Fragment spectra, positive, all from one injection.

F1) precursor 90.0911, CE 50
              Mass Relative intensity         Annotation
           44.0494                100           C2H6N+
           61.0537                 11
           72.0810                 50          C4H10N+
           90.0914                 45 C4H12NO+ (precursor)
Annotation: Likely formula C4H11NO ([M+H]+, ion C4H12NO+). (p = 0.88) The spectrum may be mixed. Eluted at 5.5 min.
Ranked candidates for C4H11NO [M+H]+: Dimethylethanolamine, CN(C)CCO (0.41) | 2-(ethylamino)ethanol, CCNCCO (0.07) | propan-2-yloxymethanamine, CC(C)OCN (0.04) | not listed (0.48)

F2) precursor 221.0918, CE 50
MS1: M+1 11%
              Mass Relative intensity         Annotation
           82.0287                  3
          130.0650                 64           C9H8N+
          132.0443                 53          C8H6NO+
          157.0760                 28         C10H9N2+
          158.0599                100         C10H8NO+
          175.0864                 98       C10H11N2O+
          221.0907                 11 C11H13N2O3+ (precursor)
Annotation: [M+H]+ of C11H12N2O3; best candidate, uncertain: Oxindolylalanine, NC(CC1C(=O)Nc2ccccc21)C(=O)O. (p = 0.64). Eluted at 5.5 min.
Ranked candidates for C11H12N2O3 [M+H]+: Oxindolylalanine, NC(CC1C(=O)Nc2ccccc21)C(=O)O (0.64) | O=C(O)C1CC2c3ccccc3NOC2N1 (0.04) | 2-(3-amino-2-oxo-3,4-dihydro-1H-quinolin-4-yl)acetic acid, NC1C(=O)Nc2ccccc2C1CC(=O)O (0.04) | O=C(O)C1CC2(O)c3ccccc3NC2N1 (0.03) | not listed (0.25)

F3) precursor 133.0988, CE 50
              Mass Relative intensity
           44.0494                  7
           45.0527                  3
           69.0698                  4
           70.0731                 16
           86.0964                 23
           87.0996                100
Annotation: Low-mass fragments fit 86.0964 C5H12N+, 44.0494 C2H6N+. No confident formula. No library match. The spectrum may be mixed. Eluted at 5.5 min.

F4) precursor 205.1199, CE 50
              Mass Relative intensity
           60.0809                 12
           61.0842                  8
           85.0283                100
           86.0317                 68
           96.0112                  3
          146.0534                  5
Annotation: Low-mass fragments fit 85.0283 C4H5O2+, 60.0809 C3H10N+. No confident formula. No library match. The spectrum may be mixed. Eluted at 5.5 min.

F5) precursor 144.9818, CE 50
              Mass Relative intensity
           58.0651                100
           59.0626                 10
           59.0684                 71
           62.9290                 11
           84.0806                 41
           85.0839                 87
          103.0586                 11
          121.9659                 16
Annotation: Reads as inorganic or metal-containing ion. This scan alone may not settle the call. (p = 0.77) The spectrum may be mixed. Eluted at 5.5 min.

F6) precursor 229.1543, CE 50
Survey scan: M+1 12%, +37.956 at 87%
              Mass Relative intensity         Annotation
           58.0650                 14           C3H8N+
           70.0654                 40           C4H8N+
          142.0868                 42        C7H12NO2+
          229.1541                100 C11H21N2O3+ (precursor)
Annotation: Likely formula C11H20N2O3 ([M+H]+, ion C11H21N2O3+). Class: Carboxylic acids and derivatives. (p = 0.72). Eluted at 5.5 min.

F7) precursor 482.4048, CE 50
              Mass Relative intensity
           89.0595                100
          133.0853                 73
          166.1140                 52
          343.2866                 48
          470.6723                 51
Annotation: Likely formula C25H52O7 ([M+NH4]+, ion C25H56NO7+). This scan alone may not settle the call. (p = 0.83). Eluted at 5.5 min.
Ranked candidates for C25H52O7 [M+NH4]+: CCCCCCCCCCCCCOCCOCCOCCOCCOCCOCCO (0.23) | CC(C)CCCCCCCCCCOCCOCCOCCOCCOCCOCCO (0.04) | not listed (0.73)

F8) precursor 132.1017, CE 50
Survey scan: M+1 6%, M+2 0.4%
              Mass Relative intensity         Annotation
           44.0494                  6           C2H6N+
           69.0698                 13            C5H9+
           86.0963                100          C5H12N+
          132.1018                  6 C6H14NO2+ (precursor)
Annotation: [M+H]+ of C6H13NO2; probably Leucine, CC(C)CC(N)C(=O)O or a near isomer. (p = 0.82). Eluted at 5.5 min.
Ranked candidates for C6H13NO2 [M+H]+: Leucine, CC(C)CC(N)C(=O)O (0.82) | not listed (0.18)

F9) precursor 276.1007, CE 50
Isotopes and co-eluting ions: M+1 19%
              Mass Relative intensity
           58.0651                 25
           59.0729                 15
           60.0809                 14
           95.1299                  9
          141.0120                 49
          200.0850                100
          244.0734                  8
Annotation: Tentative formulas, best first: C10H18N3O4S+, score 0.88. If right, neutral C10H17N3O4S, [M+H]+. Assuming C10H18N3O4S+: fragments: 200.0850 C8H14N3OS+, 141.0120 C5H5N2OS+, 60.0809 C3H10N+, 58.0651 C3H8N+. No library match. Eluted at 5.6 min.

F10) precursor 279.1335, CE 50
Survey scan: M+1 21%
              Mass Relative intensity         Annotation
           60.0808                 61          C3H10N+
          146.0605                 67          C9H8NO+
          148.0393                100         C8H6NO2+
          174.0553                 31        C10H8NO2+
          175.0117                 14
          201.0460                 16
          220.0592                 30       C11H10NO4+
          232.2802                 13
          279.1350                 48 C14H19N2O4+ (precursor)
Annotation: Tentative composition C14H19N2O4+. (p = 0.83). Eluted at 5.6 min.

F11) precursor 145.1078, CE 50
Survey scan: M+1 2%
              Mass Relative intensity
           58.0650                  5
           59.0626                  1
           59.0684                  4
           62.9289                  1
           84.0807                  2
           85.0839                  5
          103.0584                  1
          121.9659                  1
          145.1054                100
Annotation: Low-mass fragments fit 84.0807 C5H10N+, 58.0650 C3H8N+. No confident formula. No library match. Eluted at 5.6 min.

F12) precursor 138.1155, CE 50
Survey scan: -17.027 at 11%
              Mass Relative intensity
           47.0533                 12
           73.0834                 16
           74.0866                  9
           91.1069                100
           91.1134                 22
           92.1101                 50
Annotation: Neutral losses: CH2O2 to 92.1101, C3H9NO2 to 47.0533. No confident formula. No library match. Eluted at 5.6 min.

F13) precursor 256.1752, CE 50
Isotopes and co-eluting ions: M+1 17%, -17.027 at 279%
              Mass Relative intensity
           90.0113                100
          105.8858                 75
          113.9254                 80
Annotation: Ion formula C10H26NO6+; adduct and structure open. Another ion of the same compound would help confirm this. Eluted at 5.6 min.

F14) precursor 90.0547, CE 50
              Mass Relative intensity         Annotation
           44.0494                100           C2H6N+
           58.0314                 11
           72.0809                 25
Annotation: Likely formula C3H7NO2 ([M+H]+, ion C3H8NO2+). (p = 0.83). Eluted at 5.6 min.
Ranked candidates for C3H7NO2 [M+H]+: Alanine, CC(N)C(=O)O (0.30) | beta-Alanine, NCCC(=O)O (0.05) | Sarcosine, CNCC(=O)O (0.04) | not listed (0.61)

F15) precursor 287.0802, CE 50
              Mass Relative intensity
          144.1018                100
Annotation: Tentative composition C9H21O6P2+. This scan alone may not settle the call. Some main peaks are unassigned, so the spectrum may be mixed. The spectrum may be mixed. Eluted at 5.6 min.

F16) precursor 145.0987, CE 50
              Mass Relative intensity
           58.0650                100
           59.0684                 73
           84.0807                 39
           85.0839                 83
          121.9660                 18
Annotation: Low-mass fragments fit 84.0807 C5H10N+, 58.0650 C3H8N+. No confident formula. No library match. The spectrum may be mixed. Eluted at 5.6 min.

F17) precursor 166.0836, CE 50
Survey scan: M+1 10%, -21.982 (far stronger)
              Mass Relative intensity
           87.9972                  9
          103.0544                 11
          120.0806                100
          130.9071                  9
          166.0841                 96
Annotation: Ion formula C7H13NNaO2+; adduct and structure open. Another ion of the same compound would help confirm this. Eluted at 5.6 min.

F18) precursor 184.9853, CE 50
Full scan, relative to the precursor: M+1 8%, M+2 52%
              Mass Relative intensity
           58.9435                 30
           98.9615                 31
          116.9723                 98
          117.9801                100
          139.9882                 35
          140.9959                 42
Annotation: Reads as inorganic or metal-containing ion. (p = 0.80). Eluted at 5.6 min.

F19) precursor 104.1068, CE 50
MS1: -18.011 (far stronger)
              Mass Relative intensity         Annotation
           58.0652                 19 C3H8N+ dimethyliminium
           60.0809                 24 C3H10N+ protonated trimethylamine
          104.1068                100 C5H14NO+ (precursor)
Annotation: [M]+ of C5H14NO, probably Choline, C[N+](C)(C)CCO. Class: Organonitrogen compounds. (p = 0.80). Eluted at 5.6 min.
Ranked candidates for C5H14NO [M]+: Choline, C[N+](C)(C)CCO (0.80) | not listed (0.20)

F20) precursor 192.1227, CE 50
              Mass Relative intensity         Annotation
           45.0335                 21           C2H5O+
           46.9333                  9
           60.0808                 31          C3H10N+
           71.8787                 10
          146.1175                 24        C7H16NO2+
          192.1227                100 C8H18NO4+ (precursor)
Annotation: Likely formula C8H17NO4 ([M+H]+, ion C8H18NO4+). Class: Carboxylic acids and derivatives. (p = 0.73). Eluted at 5.6 min.

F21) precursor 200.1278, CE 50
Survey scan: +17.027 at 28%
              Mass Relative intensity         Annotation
          128.1060                 20         C7H14NO+
          141.0123                 18
          200.1281                100 C10H18NO3+ (precursor)
Annotation: Likely formula C10H17NO3 ([M+H]+, ion C10H18NO3+). This scan alone may not settle the call. (p = 0.73). Eluted at 5.6 min.

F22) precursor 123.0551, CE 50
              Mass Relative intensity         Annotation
           52.9972                  3
           76.0942                  4
           78.0402                  3
           80.0445                  3
           80.0494                 22           C5H6N+
           96.0443                  4          C5H6NO+
          123.0552                100 C6H7N2O+ (precursor)
Annotation: [M+H]+ of C6H6N2O; best candidate, uncertain: Nicotinamide, NC(=O)c1cccnc1. (p = 0.61). Eluted at 5.6 min.
Ranked candidates for C6H6N2O [M+H]+: Nicotinamide, NC(=O)c1cccnc1 (0.61) | Isonicotinamide, NC(=O)c1ccncc1 (0.28) | not listed (0.11)

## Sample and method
Species: Homo sapiens (uninfected)
Mass spectrometer: Thermo Orbitrap Exploris 240
Sample: time: 12 h; material: red blood cells; treatment: vehicle (DMSO); health: uninfected; chromatography: HILIC; Atlantis Premier BEH Z-HILIC (100 x 2.1mm, 1.7um)
Title: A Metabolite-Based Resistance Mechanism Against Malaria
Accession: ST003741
